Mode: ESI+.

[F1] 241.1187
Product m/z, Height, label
241.118, 1000, precursor
223.072, 107, 
223.106, 58, 
195.113, 37, C10H15N2O2+ (loss of CH2O2)
181.097, 33, C9H13N2O2+ (loss of C2H4O2)
195.077, 29, C9H11N2O3+ (loss of C2H6O)
205.061, 29, 
152.070, 28, C8H10NO2+ (loss of C3H7NO2)
196.060, 25, C9H10NO4+ (loss of C2H7N)
182.080, 24, 
224.055, 20, 
168.101, 20, C9H14NO2+ (loss of C2H3NO2)
181.060, 19, C8H9N2O3+ (loss of C3H8O)
179.081, 18, C9H11N2O2+ (loss of C2H6O2)
205.097, 17, C11H13N2O2+ (loss of 2 H2O)
167.081, 15, C8H11N2O2+ (loss of C3H6O2)
70.065, 15, C4H8N+ (loss of C7H9NO4)
95.049, 15, C6H7O+ (loss of C5H10N2O3)
197.127, 14, C10H17N2O2+ (loss of CO2)
181.902, 14, 
177.066, 13, C9H9N2O2+ (loss of C2H8O2)
154.049, 13, C7H8NO3+ (loss of C4H9NO)
Interpretation: C11H17N2O4+; most likely C11H16N2O4 as [M+H]+. No structure assigned. Confidence 0.79. Eluted at 1.3 min.

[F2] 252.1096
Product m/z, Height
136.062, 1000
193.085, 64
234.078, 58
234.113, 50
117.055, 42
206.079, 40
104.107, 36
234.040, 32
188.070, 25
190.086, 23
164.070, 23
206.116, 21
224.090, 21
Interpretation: Ion formula probably C9H18NO7+. A better scan would help confirm this. Eluted at 2.1 min.

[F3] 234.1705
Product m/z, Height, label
234.170, 1000, precursor
106.087, 153, C4H12NO2+ (loss of C7H12O2)
217.107, 94, 
88.076, 82, C4H10NO+ (loss of C7H14O3)
83.086, 68, C6H11+ (loss of C5H13NO4)
216.160, 67, C11H22NO3+ (loss of H2O)
173.081, 42, 
101.060, 24, C5H9O2+ (loss of C6H15NO2)
155.070, 24, 
69.070, 21, C5H9+ (loss of C6H15NO4)
174.149, 20, C9H20NO2+ (loss of C2H4O2)
111.044, 20, C6H7O2+ (loss of C5H17NO2)
111.081, 19, C7H11O+ (loss of C4H13NO3)
55.054, 19, C4H7+ (loss of C7H17NO4)
70.065, 14, C4H8N+ (loss of C7H16O4)
216.104, 11, 
199.096, 10, 
199.060, 9, 
170.081, 9, 
190.123, 8, 
98.096, 8, C6H12N+ (loss of C5H12O4)
83.049, 7, C5H7O+ (loss of C6H17NO3)
Interpretation: C11H24NO4+; most likely C11H23NO4 as [M+H]+. No structure assigned. Confidence 0.75. Eluted at 2.2 min.

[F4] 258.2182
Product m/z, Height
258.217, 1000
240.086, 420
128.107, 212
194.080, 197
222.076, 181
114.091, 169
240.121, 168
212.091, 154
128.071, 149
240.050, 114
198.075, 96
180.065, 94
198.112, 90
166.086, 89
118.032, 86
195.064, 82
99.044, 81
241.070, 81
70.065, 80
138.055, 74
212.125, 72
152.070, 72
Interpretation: Fragments with one fitting formula: 70.065 C4H8N+. Possible markers: 70.065 (proline immonium). Eluted at 2.3 min.

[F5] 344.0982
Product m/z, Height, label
309.061, 1000, C14H13O8+ (loss of H2O + NH3)
327.072, 644, C14H15O9+ (loss of NH3)
326.088, 639, C14H16NO8+ (loss of H2O)
309.099, 501, 
281.066, 423, C13H13O7+ (loss of CH5NO2)
263.055, 416, C13H11O6+ (loss of CH7NO3)
291.050, 405, C14H11O7+ (loss of 2 H2O + NH3)
308.078, 378, C14H14NO7+ (loss of 2 H2O)
280.083, 315, C13H14NO6+ (loss of CH2O2 + H2O)
327.109, 281, 
291.087, 265, 
235.059, 238, C12H11O5+ (loss of C2H7NO4)
344.102, 192, precursor
89.060, 188, C4H9O2+
263.089, 185, 
298.094, 185, 
217.049, 184, C12H9O4+ (loss of C2H9NO5)
262.073, 168, 
245.081, 166, 
219.066, 161, C12H11O4+ (loss of C2H7NO5)
245.045, 159, C13H9O5+ (loss of CH9NO4)
217.086, 152, C13H13O3+ (loss of CH5NO6)
Interpretation: Ion formula probably C14H18NO9+. Confidence 0.57. Eluted at 2.4 min.

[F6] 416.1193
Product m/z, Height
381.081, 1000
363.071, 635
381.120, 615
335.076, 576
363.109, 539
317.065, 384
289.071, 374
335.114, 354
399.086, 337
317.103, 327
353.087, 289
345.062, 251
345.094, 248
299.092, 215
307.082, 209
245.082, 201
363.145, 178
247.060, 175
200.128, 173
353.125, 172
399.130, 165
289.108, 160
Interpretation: Likely metal adduct ion. Confidence 0.80. Eluted at 2.7 min.

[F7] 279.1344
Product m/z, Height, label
279.135, 1000, precursor
146.063, 547, 
72.044, 335, C3H6NO+
149.023, 268, C8H5O3+ (loss of C6H14N2O)
130.086, 219, C6H12NO2+ (loss of C8H7NO2)
261.123, 195, C14H17N2O3+ (loss of H2O)
261.085, 103, 
233.082, 62, C13H13O4+ (loss of CH6N2)
217.134, 51, C13H17N2O+ (loss of CH2O3)
215.070, 47, C13H11O3+ (loss of CH8N2O)
187.075, 46, C12H11O2+ (loss of C2H8N2O2)
205.085, 46, C12H13O3+ (loss of C2H6N2O)
191.068, 36, 
243.115, 35, 
179.082, 34, C9H11N2O2+ (loss of C5H8O2)
261.040, 33, 
159.080, 31, C11H11O+ (loss of C3H8N2O3)
219.063, 30, 
163.086, 29, C9H11N2O+ (loss of C5H8O3)
233.045, 26, 
235.145, 25, C13H19N2O2+ (loss of CO2)
173.096, 24, C12H13O+ (loss of C2H6N2O3)
Interpretation: Ion formula probably C14H19N2O4+. The call may need more than this one scan. Confidence 0.63. Eluted at 2.8 min.

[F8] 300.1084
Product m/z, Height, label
282.098, 1000, C13H16NO6+ (loss of H2O)
283.082, 743, C13H15O7+ (loss of NH3)
100.076, 689, C5H10NO+
265.071, 616, C13H13O6+ (loss of H2O + NH3)
265.108, 427, 
254.103, 397, C12H16NO5+ (loss of CH2O2)
264.088, 380, C13H14NO5+ (loss of 2 H2O)
237.075, 379, C12H13O5+ (loss of CH5NO2)
283.118, 359, 
236.093, 358, C12H14NO4+ (loss of CH2O2 + H2O)
219.065, 347, C12H11O4+ (loss of CH7NO3)
282.135, 308, 
89.060, 297, C4H9O2+
191.070, 225, C11H11O3+ (loss of C2H7NO4)
240.086, 225, C11H14NO5+ (loss of C2H4O2)
247.096, 224, 
240.124, 208, 
219.101, 200, 
247.060, 194, C13H11O5+ (loss of 2 H2O + NH3)
175.075, 173, C11H11O2+ (loss of C2H7NO5)
208.096, 172, C11H14NO3+ (loss of C2H4O4)
133.086, 166, C6H13O3+ (loss of C7H5NO4)
Interpretation: C13H18NO7+; most likely C13H17NO7 as [M+H]+. No structure assigned. Confidence 0.87. Eluted at 2.8 min.

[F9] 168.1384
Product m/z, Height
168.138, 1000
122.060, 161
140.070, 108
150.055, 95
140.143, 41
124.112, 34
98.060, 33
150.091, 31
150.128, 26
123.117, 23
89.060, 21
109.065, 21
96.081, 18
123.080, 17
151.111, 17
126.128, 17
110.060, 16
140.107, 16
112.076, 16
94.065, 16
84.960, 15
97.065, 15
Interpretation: C10H18NO+; most likely C10H17NO as [M+H]+. No structure assigned. Eluted at 2.8 min.

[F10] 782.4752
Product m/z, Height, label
133.086, 1000, C6H13O3+
177.112, 423, C8H17O4+
131.070, 200, C6H11O3+
221.138, 170, C10H21O5+
113.060, 166, C6H9O2+
729.312, 151, 
747.283, 150, 
756.941, 132, 
175.096, 129, C8H15O4+
117.091, 102, C6H13O2+
683.264, 89, 
711.265, 80, 
330.272, 68, 
219.123, 64, C10H19O5+
147.065, 62, C6H11O4+
153.090, 62, C9H13O2+
143.876, 61, 
295.857, 61, 
167.070, 59, C9H11O3+
123.080, 59, C8H11O+
157.086, 58, C8H13O3+
191.912, 53, 
Interpretation: Ion formula probably C34H72NO18+. Confidence 0.74. Eluted at 4.5 min.

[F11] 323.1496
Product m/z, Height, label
323.148, 1000, precursor
305.137, 709, C17H21O5+ (loss of H2O)
259.133, 645, C16H19O3+ (loss of CH2O2 + H2O)
277.144, 497, C16H21O4+ (loss of CH2O2)
305.175, 491, 
287.128, 409, C17H19O4+ (loss of 2 H2O)
123.080, 385, C8H11O+
287.164, 338, 
217.123, 316, C14H17O2+ (loss of C3H6O4)
109.065, 312, C7H9O+
231.138, 304, C15H19O2+ (loss of C2H4O4)
263.128, 300, C15H19O4+ (loss of C2H4O2)
113.060, 260, C6H9O2+
111.044, 244, C6H7O2+
151.075, 241, C9H11O2+ (loss of C8H12O4)
245.117, 236, C15H17O3+ (loss of C2H6O3)
241.122, 228, C16H17O2+ (loss of CH6O4)
107.086, 223, C8H11+
97.065, 214, C6H9O+
259.169, 203, 
179.106, 199, C11H15O2+ (loss of C6H8O4)
175.112, 199, C12H15O+ (loss of C5H8O5)
Interpretation: C17H23O6+; most likely C17H22O6 as [M+H]+. No structure assigned. A better scan would help confirm this. Confidence 0.77. Eluted at 4.5 min.
Possible structures for C17H22O6 [M+H]+ (probability): CC1CC2OC(=O)C3(C)C2C(OC3(C)O)C2(C)C(=O)C3OC3C12 (0.06); CC(C=CC1(O)C(C)=C(CC(=O)O)C(=O)CC1(C)C)=CC(=O)O (0.05); CC1CCC23C4C(=O)OC2(OC2OC(=O)C4C2(C)C3(C)C)C1O (0.04); something else (0.85)

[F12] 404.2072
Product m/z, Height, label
135.080, 1000, C9H11O+
102.055, 898, C4H8NO2+
209.117, 688, C12H17O3+ (loss of C10H13NO3)
115.076, 556, C6H11O2+
97.065, 548, C6H9O+
169.086, 201, C9H13O3+
125.060, 194, C7H9O2+
109.065, 164, C7H9O+
101.060, 163, C5H9O2+
123.080, 152, C8H11O+
236.128, 148, C13H18NO3+ (loss of C9H12O3)
74.096, 134, C4H12N+
387.203, 108, C22H29NO5+•
111.044, 102, C6H7O2+
57.034, 80, C3H5O+
127.075, 80, C7H11O2+
165.091, 78, C10H13O2+
143.070, 77, C7H11O3+
203.091, 74, C9H15O5+
113.060, 72, C6H9O2+
111.081, 70, C7H11O+
99.044, 69, C5H7O2+
Interpretation: Ion formula probably C22H30NO6+. Confidence 0.84. Eluted at 4.7 min.

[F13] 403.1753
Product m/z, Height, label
105.070, 1000, C8H9+
121.065, 610, C8H9O+
93.070, 149, C7H9+
403.173, 118, precursor
74.096, 72, 
97.065, 56, C6H9O+
137.059, 54, C8H9O2+
109.065, 48, C7H9O+
385.158, 45, 
123.081, 44, C8H11O+
69.033, 44, C4H5O+
111.044, 42, C6H7O2+
116.053, 41, 
113.060, 40, C6H9O2+
119.049, 37, 
95.086, 37, 
91.054, 36, 
385.202, 35, 
95.049, 34, 
111.081, 34, 
331.209, 33, 
130.159, 33, 
Interpretation: C22H27O7+; most likely C22H26O7 as [M+H]+. No structure assigned. Confidence 0.83. Eluted at 4.9 min.

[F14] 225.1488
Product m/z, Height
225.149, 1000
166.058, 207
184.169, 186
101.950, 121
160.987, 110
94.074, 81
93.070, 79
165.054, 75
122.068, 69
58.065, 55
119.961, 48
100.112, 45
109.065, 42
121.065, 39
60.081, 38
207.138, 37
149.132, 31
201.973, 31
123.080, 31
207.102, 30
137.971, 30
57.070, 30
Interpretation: C13H21O3+; most likely C13H20O3 as [M+H]+. No structure assigned. Eluted at 6.1 min.

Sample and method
Species named by the depositors: Cyanobacteria
Acquired on: Q Exactive
Study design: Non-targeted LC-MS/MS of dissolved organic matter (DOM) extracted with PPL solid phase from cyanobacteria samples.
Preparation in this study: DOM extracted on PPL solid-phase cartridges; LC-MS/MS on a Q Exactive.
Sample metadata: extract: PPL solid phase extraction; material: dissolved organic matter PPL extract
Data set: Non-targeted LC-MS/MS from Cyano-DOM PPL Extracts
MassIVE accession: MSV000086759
